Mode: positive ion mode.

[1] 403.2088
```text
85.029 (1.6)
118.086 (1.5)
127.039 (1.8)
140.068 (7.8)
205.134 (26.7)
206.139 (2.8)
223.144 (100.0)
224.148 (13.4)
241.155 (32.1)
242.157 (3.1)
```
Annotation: Neutral losses: C6H10O5 to 241.155, C6H12O6 to 223.144. No formula scored well. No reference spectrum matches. Observed at 0.4 min.

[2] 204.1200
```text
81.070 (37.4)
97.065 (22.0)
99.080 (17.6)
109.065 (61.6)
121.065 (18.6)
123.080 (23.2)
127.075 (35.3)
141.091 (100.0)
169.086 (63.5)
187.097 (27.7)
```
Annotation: No formula scored well. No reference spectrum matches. Observed at 0.7 min.

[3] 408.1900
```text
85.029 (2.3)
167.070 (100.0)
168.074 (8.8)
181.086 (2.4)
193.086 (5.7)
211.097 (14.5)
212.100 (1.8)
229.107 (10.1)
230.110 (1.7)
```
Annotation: [M+NH4]+ of C17H26O10; a weak lead is COc1cc(CC(O)CO)cc(OC)c1OC1OC(CO)C(O)C(O)C1O or something close to it. (p = 0.53). Observed at 0.7 min.
Fragment ions: 167.070 C9H11O3+ | 193.086 C11H13O3+ | 211.097 C11H15O4+ | 229.107 C11H17O5+
Chance of each structure for C17H26O10 [M+NH4]+: COc1cc(CC(O)CO)cc(OC)c1OC1OC(CO)C(O)C(O)C1O: 53% | Todatriol glucoside, COc1cc(CC(O)COC2OC(CO)C(O)C(O)C2O)cc(O)c1OC: 10% | COc1cc(CC(O)COC2OC(CO)C(O)C(O)C2O)cc(OC)c1O: 6% | not listed: 31%

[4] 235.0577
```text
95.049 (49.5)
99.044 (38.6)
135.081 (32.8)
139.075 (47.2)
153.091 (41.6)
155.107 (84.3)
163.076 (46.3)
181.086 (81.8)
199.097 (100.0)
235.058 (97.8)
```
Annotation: Ion formula probably C10H12NaO5+. This ion alone may not settle the call. Observed at 0.7 min.

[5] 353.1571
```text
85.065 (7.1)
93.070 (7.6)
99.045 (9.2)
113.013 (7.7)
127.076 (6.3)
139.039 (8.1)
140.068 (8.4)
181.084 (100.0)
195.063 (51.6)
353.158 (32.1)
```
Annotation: Ion formula probably C16H26NaO7+. (p = 0.80). Observed at 1.1 min.
Fragment ions: 85.065 C5H9O+ | 93.070 C7H9+ | 99.045 C5H7O2+ | 127.076 C7H11O2+ | 139.039 C7H7O3+ | 181.084 C8H14NaO3+ | 195.063 C8H12NaO4+ | 353.158 C16H26NaO7+ precursor

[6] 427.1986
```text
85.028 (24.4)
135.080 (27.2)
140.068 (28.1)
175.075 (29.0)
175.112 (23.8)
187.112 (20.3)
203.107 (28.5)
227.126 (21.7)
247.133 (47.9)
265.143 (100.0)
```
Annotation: Ion formula probably C21H31O9+. This ion alone may not settle the call. (p = 0.81). Observed at 1.4 min.
Fragment ions: 85.028 C4H5O2+ | 175.075 C11H11O2+ | 175.112 C12H15O+ | 187.112 C13H15O+ | 203.107 C13H15O2+ | 227.126 C12H19O4+ | 247.133 C15H19O3+ | 265.143 C15H21O4+

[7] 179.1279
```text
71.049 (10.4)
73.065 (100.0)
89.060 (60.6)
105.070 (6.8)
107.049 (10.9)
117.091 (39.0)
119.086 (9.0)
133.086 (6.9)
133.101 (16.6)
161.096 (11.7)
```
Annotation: [M+H]+ of C8H18O4; a weak lead is 2-[2-(2-Ethoxyethoxy)ethoxy]ethanol, CCOCCOCCOCCO or something close to it. (p = 0.54). Observed at 1.4 min.
Fragment ions: 71.049 C4H7O+ | 73.065 C4H9O+ | 89.060 C4H9O2+ loss of C4H10O2 | 117.091 C6H13O2+ loss of C2H6O2
Chance of each structure for C8H18O4 [M+H]+: 2-[2-(2-Ethoxyethoxy)ethoxy]ethanol, CCOCCOCCOCCO: 41% | not listed: 59%

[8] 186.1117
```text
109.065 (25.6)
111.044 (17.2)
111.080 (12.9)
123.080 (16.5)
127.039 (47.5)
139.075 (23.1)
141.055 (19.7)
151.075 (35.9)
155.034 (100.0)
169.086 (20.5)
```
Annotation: Ion C9H16NO3+, likely [M+NH4]+ of C9H12O3; structure open. (p = 0.78). Observed at 1.5 min.
Fragment ions: 109.065 C7H9O+ loss of C2H7NO2 | 111.044 C6H7O2+ loss of C3H9NO | 111.080 C7H11O+ loss of C2H5NO2 | 127.039 C6H7O3+ loss of C3H9N | 139.075 C8H11O2+ loss of CH5NO | 141.055 C7H9O3+ loss of C2H7N | 151.075 C9H11O2+ loss of H2O + NH3 | 169.086 C9H13O3+ loss of NH3

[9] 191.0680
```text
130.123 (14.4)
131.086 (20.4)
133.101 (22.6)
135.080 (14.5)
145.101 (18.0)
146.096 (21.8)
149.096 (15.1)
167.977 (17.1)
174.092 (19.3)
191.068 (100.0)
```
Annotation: Ion formula probably C9H12NaO3+. This ion alone may not settle the call. Observed at 1.5 min.

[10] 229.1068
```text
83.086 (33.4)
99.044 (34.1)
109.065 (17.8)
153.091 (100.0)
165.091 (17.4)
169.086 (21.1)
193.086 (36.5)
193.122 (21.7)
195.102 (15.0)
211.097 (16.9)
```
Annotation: Ion C11H17O5+, likely [M+H]+ of C11H16O5; structure open. (p = 0.75). Observed at 1.9 min.
Fragment ions: 83.086 C6H11+ | 99.044 C5H7O2+ | 109.065 C7H9O+ | 153.091 C9H13O2+ loss of C2H4O3 | 165.091 C10H13O2+ loss of CH2O2 + H2O | 169.086 C9H13O3+ loss of C2H4O2 | 193.086 C11H13O3+ loss of 2 H2O | 211.097 C11H15O4+ loss of H2O

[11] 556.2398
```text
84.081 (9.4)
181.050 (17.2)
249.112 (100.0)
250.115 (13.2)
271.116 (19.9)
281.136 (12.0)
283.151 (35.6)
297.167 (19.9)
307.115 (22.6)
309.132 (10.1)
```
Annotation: Ion C26H38NO12+, likely [M+NH4]+ of C26H34O12; structure open. (p = 0.88). Observed at 1.9 min.
Fragment ions: 181.050 C9H9O4+ | 249.112 C14H17O4+ | 271.116 C13H19O6+ | 281.136 C15H21O5+ | 307.115 C16H19O6+ | 309.132 C16H21O6+

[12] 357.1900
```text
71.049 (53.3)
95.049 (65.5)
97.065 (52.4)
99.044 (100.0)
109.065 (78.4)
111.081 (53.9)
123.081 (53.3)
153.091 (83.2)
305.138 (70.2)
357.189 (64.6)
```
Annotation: Ion formula probably C18H29O7+. (p = 0.65). Observed at 2.1 min.
Fragment ions: 71.049 C4H7O+ | 95.049 C6H7O+ | 97.065 C6H9O+ | 99.044 C5H7O2+ | 109.065 C7H9O+ | 111.081 C7H11O+ | 153.091 C9H13O2+ | 305.138 C17H21O5+ loss of CH8O2 | 357.189 C18H29O7+ precursor

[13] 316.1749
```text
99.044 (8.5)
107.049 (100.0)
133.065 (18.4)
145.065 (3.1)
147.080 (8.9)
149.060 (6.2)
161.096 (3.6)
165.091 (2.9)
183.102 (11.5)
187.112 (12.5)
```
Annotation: Ion C15H26NO6+, likely [M+NH4]+ of C15H22O6; structure open. A better scan would help confirm this. (p = 0.88). Observed at 2.2 min.
Fragment ions: 99.044 C5H7O2+ | 107.049 C7H7O+ | 133.065 C9H9O+ | 147.080 C10H11O+ | 149.060 C9H9O2+ | 183.102 C10H15O3+ | 187.112 C13H15O+

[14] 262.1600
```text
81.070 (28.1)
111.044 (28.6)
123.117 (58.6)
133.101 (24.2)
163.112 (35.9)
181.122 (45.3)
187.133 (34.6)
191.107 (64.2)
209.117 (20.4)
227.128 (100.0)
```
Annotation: Low-mass fragments fit 123.117 C9H15+, 81.070 C6H9+. No formula scored well. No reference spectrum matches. Observed at 2.4 min.

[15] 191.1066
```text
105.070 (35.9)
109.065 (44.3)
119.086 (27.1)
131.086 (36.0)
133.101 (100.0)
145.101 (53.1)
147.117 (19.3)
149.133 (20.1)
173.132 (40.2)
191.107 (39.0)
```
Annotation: Ion C12H15O2+, likely [M+H]+ of C12H14O2; structure open. (p = 0.71). Observed at 2.5 min.
Fragment ions: 105.070 C8H9+ loss of C4H6O2 | 109.065 C7H9O+ loss of C5H6O | 119.086 C9H11+ loss of C3H4O2 | 131.086 C10H11+ loss of C2H4O2 | 145.101 C11H13+ loss of CH2O2 | 147.117 C11H15+ loss of CO2 | 191.107 C12H15O2+ precursor
Chance of each structure for C12H14O2 [M+H]+: Ligustilide, CCCC=C1OC(=O)C2=C1CCC=C2: 19% | not listed: 81%

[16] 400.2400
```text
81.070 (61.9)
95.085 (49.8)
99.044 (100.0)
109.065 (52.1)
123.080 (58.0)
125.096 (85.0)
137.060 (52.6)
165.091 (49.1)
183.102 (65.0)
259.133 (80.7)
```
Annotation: Low-mass fragments fit 95.085 C7H11+, 81.070 C6H9+. No formula scored well. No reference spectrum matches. Observed at 2.7 min.

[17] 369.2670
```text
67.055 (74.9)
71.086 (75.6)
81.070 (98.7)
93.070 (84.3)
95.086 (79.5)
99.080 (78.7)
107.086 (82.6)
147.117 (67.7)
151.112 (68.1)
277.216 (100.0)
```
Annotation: Low-mass fragments fit 147.117 C11H15+, 107.086 C8H11+, 95.086 C7H11+, 93.070 C7H9+, 81.070 C6H9+, 71.086 C5H11+, 67.055 C5H7+. Ranked ion formulas (unconfirmed): C22H33N4O+ 0.22. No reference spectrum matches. Observed at 2.8 min.

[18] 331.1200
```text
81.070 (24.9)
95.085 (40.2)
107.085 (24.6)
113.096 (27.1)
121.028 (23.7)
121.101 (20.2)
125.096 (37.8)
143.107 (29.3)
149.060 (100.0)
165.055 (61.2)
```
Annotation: Ion C18H19O6+, likely [M+H]+ of C18H18O6; structure open. (p = 0.90). Observed at 3.3 min.
Fragment ions: 81.070 C6H9+ | 95.085 C7H11+ | 107.085 C8H11+ | 113.096 C7H13O+ | 121.028 C7H5O2+ | 149.060 C9H9O2+ | 165.055 C9H9O3+
Chance of each structure for C18H18O6 [M+H]+: O=C(OCCOCCOC(=O)c1ccc(O)cc1)c1ccccc1 (in silico): 15% | O=C(OCCOCCOC(=O)c1ccccc1O)c1ccccc1 (in silico): 3% | not listed: 82%

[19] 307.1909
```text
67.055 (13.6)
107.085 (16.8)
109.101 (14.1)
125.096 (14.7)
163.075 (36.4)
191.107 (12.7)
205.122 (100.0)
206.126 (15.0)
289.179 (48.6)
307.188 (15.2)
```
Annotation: A weak lead: FA 18:5;O2, C18H26O4, [M+H]+. (p = 0.67). Observed at 3.3 min.
Fragment ions: 67.055 C5H7+ | 107.085 C8H11+ | 109.101 C8H13+ | 163.075 C10H11O2+ | 191.107 C12H15O2+ | 205.122 C13H17O2+ | 289.179 C18H25O3+ loss of H2O | 307.188 C18H27O4+ precursor

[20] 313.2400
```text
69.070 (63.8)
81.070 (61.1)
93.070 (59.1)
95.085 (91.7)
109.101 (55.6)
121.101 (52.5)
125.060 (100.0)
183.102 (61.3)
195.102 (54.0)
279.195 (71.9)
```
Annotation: Ion C18H33O4+, likely [M+H]+ of C18H32O4; structure open. (p = 0.78). Observed at 3.4 min.
Fragment ions: 69.070 C5H9+ | 81.070 C6H9+ | 93.070 C7H9+ | 95.085 C7H11+ | 109.101 C8H13+ | 125.060 C7H9O2+ | 183.102 C10H15O3+ | 279.195 C17H27O3+ loss of CH6O

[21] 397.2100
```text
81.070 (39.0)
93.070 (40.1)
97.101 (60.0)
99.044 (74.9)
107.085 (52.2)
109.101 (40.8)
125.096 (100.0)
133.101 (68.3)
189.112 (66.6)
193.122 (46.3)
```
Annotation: Low-mass fragments fit 109.101 C8H13+, 107.085 C8H11+, 97.101 C7H13+, 93.070 C7H9+, 81.070 C6H9+. No formula scored well. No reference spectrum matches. Observed at 3.6 min.

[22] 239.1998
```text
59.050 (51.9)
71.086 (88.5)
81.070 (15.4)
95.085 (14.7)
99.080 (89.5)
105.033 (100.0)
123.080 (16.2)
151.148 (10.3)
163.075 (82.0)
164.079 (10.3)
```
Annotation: Ion C15H27O2+, likely [M+H]+ of C15H26O2; structure open. (p = 0.93). Observed at 3.6 min.
Fragment ions: 59.050 C3H7O+ | 71.086 C5H11+ | 81.070 C6H9+ | 95.085 C7H11+ | 99.080 C6H11O+ | 151.148 C11H19+ loss of C4H8O2

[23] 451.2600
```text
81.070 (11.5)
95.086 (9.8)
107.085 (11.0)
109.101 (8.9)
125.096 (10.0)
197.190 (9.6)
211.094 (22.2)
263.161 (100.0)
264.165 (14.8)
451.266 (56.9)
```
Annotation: Low-mass fragments fit 109.101 C8H13+, 107.085 C8H11+, 95.086 C7H11+, 81.070 C6H9+. No formula scored well. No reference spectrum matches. Observed at 3.7 min.

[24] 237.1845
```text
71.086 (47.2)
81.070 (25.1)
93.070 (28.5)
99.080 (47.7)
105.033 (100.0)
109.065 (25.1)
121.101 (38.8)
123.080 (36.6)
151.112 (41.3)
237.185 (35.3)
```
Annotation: Ion C15H25O2+, likely [M+H]+ of C15H24O2; structure open. (p = 0.89). Observed at 3.8 min.
Fragment ions: 71.086 C5H11+ | 81.070 C6H9+ | 93.070 C7H9+ | 99.080 C6H11O+ | 105.033 C7H5O+ | 109.065 C7H9O+ | 151.112 C10H15O+ loss of C5H10O | 237.185 C15H25O2+ precursor

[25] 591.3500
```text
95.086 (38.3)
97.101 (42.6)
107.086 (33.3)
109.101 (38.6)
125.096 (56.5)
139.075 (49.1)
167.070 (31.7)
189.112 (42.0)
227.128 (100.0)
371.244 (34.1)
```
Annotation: Low-mass fragments fit 109.101 C8H13+, 107.086 C8H11+, 97.101 C7H13+, 95.086 C7H11+. Ranked ion formulas (unconfirmed): C33H51O9+ 0.15. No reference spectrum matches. Observed at 4.0 min.

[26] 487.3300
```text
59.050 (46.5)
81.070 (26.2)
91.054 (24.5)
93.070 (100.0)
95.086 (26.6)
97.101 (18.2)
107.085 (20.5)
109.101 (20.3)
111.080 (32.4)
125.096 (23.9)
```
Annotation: Ion formula probably C26H47O8+. This ion alone may not settle the call. (p = 0.75). Observed at 4.1 min.
Fragment ions: 59.050 C3H7O+ | 81.070 C6H9+ | 91.054 C7H7+ | 93.070 C7H9+ | 95.086 C7H11+ | 97.101 C7H13+ | 107.085 C8H11+ | 109.101 C8H13+ | 111.080 C7H11O+

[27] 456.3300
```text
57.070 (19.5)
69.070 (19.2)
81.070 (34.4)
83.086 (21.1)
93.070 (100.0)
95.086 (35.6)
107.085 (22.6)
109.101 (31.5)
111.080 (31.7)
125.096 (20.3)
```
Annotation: Low-mass fragments fit 109.101 C8H13+, 107.085 C8H11+, 95.086 C7H11+, 93.070 C7H9+, 83.086 C6H11+, 81.070 C6H9+, 69.070 C5H9+, 57.070 C4H9+. Ranked ion formulas (unconfirmed): C25H46NO6+ 0.44. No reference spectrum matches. Observed at 4.2 min.

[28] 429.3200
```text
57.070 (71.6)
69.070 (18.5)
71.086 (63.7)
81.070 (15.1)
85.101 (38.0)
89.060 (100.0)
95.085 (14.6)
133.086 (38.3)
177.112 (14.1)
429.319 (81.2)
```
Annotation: [M+Na]+ of C22H46O6; a weak lead is Laureth-5, CCCCCCCCCCCCOCCOCCOCCOCCOCCO or something close to it. This ion alone may not settle the call. (p = 0.65). Observed at 4.6 min.
Fragment ions: 57.070 C4H9+ | 69.070 C5H9+ | 71.086 C5H11+ | 81.070 C6H9+ | 85.101 C6H13+ | 95.085 C7H11+ | 429.319 C22H46NaO6+ precursor

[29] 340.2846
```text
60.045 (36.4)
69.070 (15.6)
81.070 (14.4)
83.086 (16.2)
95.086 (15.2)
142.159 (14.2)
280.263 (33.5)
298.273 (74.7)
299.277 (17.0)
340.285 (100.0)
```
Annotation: Ion C20H38NO3+, likely [M+H]+ of C20H37NO3; structure open. (p = 0.80). Observed at 4.7 min.
Fragment ions: 60.045 C2H6NO+ | 69.070 C5H9+ | 81.070 C6H9+ | 83.086 C6H11+ | 95.086 C7H11+ | 142.159 C9H20N+ | 280.263 C18H34NO+ loss of C2H4O2 | 298.273 C18H36NO2+ loss of C2H2O | 340.285 C20H38NO3+ precursor

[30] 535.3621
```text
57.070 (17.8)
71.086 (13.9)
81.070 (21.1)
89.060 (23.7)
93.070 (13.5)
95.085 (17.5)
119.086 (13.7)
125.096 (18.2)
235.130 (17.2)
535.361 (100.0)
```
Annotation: Ranked ion formulas (unconfirmed): C31H51O7+ 0.53. Top candidate: [M+H]+ of C31H50O7. Assuming C31H51O7+: fragments: 119.086 C9H11+, 95.085 C7H11+, 93.070 C7H9+, 81.070 C6H9+, 71.086 C5H11+, 57.070 C4H9+. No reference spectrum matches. Observed at 4.8 min.

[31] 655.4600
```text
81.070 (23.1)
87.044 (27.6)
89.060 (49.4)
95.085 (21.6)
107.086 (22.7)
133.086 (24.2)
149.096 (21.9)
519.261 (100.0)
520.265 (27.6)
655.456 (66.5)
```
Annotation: Low-mass fragments fit 107.086 C8H11+, 95.085 C7H11+, 89.060 C4H9O2+, 87.044 C4H7O2+, 81.070 C6H9+. Commonly read as 89.060 (polyethylene glycol unit), though other structures fit. No formula scored well. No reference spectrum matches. Observed at 5.2 min.

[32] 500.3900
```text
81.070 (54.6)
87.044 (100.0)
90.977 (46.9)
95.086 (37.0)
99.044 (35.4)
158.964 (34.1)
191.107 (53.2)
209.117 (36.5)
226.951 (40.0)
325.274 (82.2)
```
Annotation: Ion C28H54NO6+, likely [M+NH4]+ of C28H50O6; structure open. A better scan would help confirm this. (p = 0.76). Observed at 5.2 min.
Fragment ions: 81.070 C6H9+ | 87.044 C4H7O2+ | 95.086 C7H11+ | 99.044 C5H7O2+ | 191.107 C12H15O2+ | 209.117 C12H17O3+ | 325.274 C20H37O3+

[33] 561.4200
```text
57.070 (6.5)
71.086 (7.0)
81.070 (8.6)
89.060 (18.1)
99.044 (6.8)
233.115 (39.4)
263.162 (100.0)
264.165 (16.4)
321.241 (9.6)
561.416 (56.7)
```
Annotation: Low-mass fragments fit 89.060 C4H9O2+, 81.070 C6H9+, 71.086 C5H11+, 57.070 C4H9+. Commonly read as 89.060 (polyethylene glycol unit), though other structures fit. No formula scored well. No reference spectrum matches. Observed at 5.4 min.

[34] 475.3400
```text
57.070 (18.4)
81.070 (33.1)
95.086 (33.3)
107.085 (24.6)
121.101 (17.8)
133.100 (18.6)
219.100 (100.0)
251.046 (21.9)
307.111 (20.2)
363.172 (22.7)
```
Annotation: Low-mass fragments fit 107.085 C8H11+, 95.086 C7H11+, 81.070 C6H9+, 57.070 C4H9+. No formula scored well. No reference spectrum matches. Observed at 5.5 min.

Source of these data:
Organism or sample type: Homo sapiens
Mass spectrometer: Q Exactive
Run details: extract: ethanol-water (9:1); material: oral cavity swab; method: C18 reverse phase, positive ESI, Q Exactive; time: day 3
